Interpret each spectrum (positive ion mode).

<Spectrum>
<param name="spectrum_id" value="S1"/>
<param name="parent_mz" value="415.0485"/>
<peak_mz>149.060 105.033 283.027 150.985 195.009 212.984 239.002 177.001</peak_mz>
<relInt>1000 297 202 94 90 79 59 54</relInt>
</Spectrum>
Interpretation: Formula candidates: C20H15O8S+ (score 0.25, explains 100%). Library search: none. Observed at 1.3 min.

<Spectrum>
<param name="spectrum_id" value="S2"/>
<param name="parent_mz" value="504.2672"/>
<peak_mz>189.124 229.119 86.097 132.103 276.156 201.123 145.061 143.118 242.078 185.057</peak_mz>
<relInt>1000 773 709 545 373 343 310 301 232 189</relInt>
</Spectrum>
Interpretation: Ion formula probably C21H38N5O9+. Confidence 0.55. Observed at 2.6 min.
Ranked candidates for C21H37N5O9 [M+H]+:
  CCC(C)C(N)C(=O)NC(CC(=O)O)C(=O)NC(CC(C)C)C(=O)NCC(=O)NC(CO)C(=O)O (0.06)
  CCC(C)C(NC(=O)CNC(=O)C(CO)NC(=O)C(CCC(=O)O)NC(=O)C(N)C(C)C)C(=O)O (in silico) (0.04)
  none of these (0.90)
Annotated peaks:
  86.097 C5H12N+
  132.103 C6H14NO2+
  143.118 C7H15N2O+
  145.061 C5H9N2O3+
  185.057 C7H9N2O4+
  189.124 C8H17N2O3+
  201.123 C9H17N2O3+
  229.119 C10H17N2O4+
  242.078 C9H12N3O5+
  276.156 C11H22N3O5+

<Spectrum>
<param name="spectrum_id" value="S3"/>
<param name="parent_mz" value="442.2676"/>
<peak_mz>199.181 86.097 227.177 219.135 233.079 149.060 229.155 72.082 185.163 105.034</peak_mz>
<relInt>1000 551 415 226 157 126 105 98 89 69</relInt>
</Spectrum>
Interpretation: C20H36N5O6+; most likely C20H35N5O6 as [M+H]+. No structure assigned. This scan alone may not settle the call. Confidence 0.90. Observed at 2.9 min.
Ranked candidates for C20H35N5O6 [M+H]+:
  CC(C)CC(NC(=O)C1CCCN1C(=O)C(NC(=O)C(N)CC(N)=O)C(C)C)C(=O)O (in silico) (0.06)
  CCC(C)C(NC(=O)C1CCCN1C(=O)C(NC(=O)C(N)CC(N)=O)C(C)C)C(=O)O (in silico) (0.05)
  none of these (0.89)
Annotated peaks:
  72.082 C4H10N+
  86.097 C5H12N+
  105.034 C7H5O+
  199.181 C11H23N2O+
  219.135 C9H19N2O4+
  227.177 C12H23N2O2+
  229.155 C11H21N2O3+
  233.079 C8H13N2O6+

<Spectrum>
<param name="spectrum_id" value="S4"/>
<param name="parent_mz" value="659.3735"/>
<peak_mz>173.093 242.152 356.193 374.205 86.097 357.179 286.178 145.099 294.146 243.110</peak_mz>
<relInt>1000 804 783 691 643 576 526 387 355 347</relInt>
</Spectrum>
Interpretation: Low-mass fragments fit 86.097 C5H12N+. Commonly read as 86.097 (leucine or isoleucine immonium), though other structures fit. No formula scored well. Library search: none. Observed at 3.0 min.

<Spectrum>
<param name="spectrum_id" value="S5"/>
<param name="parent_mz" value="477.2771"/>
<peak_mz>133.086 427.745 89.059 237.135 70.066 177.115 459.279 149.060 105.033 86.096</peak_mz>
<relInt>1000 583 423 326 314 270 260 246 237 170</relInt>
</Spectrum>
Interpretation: Low-mass fragments fit 89.059 C4H9O2+, 86.096 C5H12N+, 70.066 C4H8N+. Commonly read as 89.059 (polyethylene glycol unit), 86.096 (leucine or isoleucine immonium), 70.066 (proline immonium), though other structures fit. No formula scored well. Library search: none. Observed at 3.1 min.

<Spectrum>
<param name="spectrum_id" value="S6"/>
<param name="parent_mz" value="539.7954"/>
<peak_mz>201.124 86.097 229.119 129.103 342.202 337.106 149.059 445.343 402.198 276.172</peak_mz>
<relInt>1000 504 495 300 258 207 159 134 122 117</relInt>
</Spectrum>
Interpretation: Low-mass fragments fit 86.097 C5H12N+. Commonly read as 86.097 (leucine or isoleucine immonium), though other structures fit. No formula scored well. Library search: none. Observed at 3.6 min.

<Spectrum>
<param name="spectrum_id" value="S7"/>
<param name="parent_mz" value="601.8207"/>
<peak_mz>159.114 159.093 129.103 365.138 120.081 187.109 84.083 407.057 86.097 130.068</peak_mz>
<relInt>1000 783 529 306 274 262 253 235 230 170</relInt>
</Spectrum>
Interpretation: Low-mass fragments fit 86.097 C5H12N+, 84.083 C5H10N+. Commonly read as 86.097 (leucine or isoleucine immonium), 84.083 (lysine or pipecolate immonium), though other structures fit. No formula scored well. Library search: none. Observed at 4.2 min.

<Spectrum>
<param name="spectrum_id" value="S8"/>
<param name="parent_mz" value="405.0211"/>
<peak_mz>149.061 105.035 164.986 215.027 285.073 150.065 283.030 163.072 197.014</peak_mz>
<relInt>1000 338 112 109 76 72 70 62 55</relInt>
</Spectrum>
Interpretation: Formula candidates: C17H13N2O6S2+ (score 0.10, explains 100%). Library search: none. Observed at 5.9 min.

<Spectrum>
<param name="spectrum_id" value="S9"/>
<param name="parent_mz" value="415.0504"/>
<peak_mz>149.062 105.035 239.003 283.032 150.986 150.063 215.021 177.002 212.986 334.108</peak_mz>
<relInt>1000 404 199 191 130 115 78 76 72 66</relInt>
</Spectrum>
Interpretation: Formula candidates: C18H17ClN2NaO4S+ (score 0.12, explains 100%). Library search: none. Observed at 6.7 min.

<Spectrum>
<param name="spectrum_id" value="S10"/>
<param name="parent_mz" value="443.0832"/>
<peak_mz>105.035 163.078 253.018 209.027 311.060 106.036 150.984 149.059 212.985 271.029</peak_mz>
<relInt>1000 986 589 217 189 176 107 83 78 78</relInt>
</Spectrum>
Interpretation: Formula candidates: C22H20ClN2O4S+ (score 0.08, explains 100%); C19H15N4O9+ (score 0.08, explains 96%). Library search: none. Observed at 6.8 min.

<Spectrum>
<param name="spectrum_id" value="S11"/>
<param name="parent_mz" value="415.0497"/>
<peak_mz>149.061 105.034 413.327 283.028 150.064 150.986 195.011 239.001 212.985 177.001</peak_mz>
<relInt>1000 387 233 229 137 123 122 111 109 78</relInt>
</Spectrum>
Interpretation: Formula candidates: C18H17ClN2NaO4S+ (score 0.10, explains 92%). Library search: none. Observed at 7.7 min.

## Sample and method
Organism or sample type: Homo sapiens
Mass spectrometer: maXis
Preparation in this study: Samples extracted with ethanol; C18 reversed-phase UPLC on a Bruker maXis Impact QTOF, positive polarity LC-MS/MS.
Method: C18 RP-UPLC maXis Impact positive mode
Clinical group: healthy late preterm infant
Material: feces
